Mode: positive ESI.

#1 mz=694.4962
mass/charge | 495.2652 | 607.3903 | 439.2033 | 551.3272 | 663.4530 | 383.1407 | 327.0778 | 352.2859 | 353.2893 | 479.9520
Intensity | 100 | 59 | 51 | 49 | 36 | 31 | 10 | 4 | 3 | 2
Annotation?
Precursor loses CH5N to 663.4530. Ranked ion formulas (unconfirmed): C43H69NO4P+ 0.14. Elutes at 708 s.

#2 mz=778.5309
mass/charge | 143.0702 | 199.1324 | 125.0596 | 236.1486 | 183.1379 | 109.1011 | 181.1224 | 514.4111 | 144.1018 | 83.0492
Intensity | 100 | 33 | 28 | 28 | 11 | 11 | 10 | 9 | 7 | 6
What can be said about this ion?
Small ions: 144.1018 C7H14NO2+, 143.0702 C7H11O3+, 125.0596 C7H9O2+, 109.1011 C8H13+, 83.0492 C5H7O+. Elutes at 691 s.

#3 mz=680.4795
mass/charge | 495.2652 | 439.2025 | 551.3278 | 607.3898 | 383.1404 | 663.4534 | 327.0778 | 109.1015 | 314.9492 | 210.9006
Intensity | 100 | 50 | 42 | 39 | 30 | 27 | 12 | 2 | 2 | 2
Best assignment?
Likely Tris(2,4-di-tert-butylphenyl)phosphate, CC(C)(C)c1ccc(OP(=O)(Oc2ccc(C(C)(C)C)cc2C(C)(C)C)Oc2ccc(C(C)(C)C)cc2C(C)(C)C)c(C(C)(C)C)c1 (C42H63O4P, [M+NH4]+). Class: Organic phosphoric acids and derivatives. Elutes at 705 s.
Candidates for C42H63O4P [M+NH4]+, with the chance of each: 84% Tris(2,4-di-tert-butylphenyl)phosphate, CC(C)(C)c1ccc(OP(=O)(Oc2ccc(C(C)(C)C)cc2C(C)(C)C)Oc2ccc(C(C)(C)C)cc2C(C)(C)C)c(C(C)(C)C)c1 | 16% other
Peaks: 327.0778: C18H16O4P+ | 383.1404: C22H24O4P+ | 439.2025: C26H32O4P+ | 495.2652: C30H40O4P+ | 551.3278: C34H48O4P+ | 607.3898: C38H56O4P+ (C4H11N lost) | 663.4534: C42H64O4P+ (NH3 lost)

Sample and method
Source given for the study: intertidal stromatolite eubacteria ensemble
Acquired on: Q Exactive
Study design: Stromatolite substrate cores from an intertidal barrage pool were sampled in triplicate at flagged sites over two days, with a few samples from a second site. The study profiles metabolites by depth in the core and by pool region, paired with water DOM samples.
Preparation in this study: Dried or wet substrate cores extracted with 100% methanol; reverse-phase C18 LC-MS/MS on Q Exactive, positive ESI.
Core depth: middle
Setting: Middle of pool
Material: stromatolite substrate core
Time: day 2
Method: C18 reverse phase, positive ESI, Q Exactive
Extract: methanol (100%)
Study: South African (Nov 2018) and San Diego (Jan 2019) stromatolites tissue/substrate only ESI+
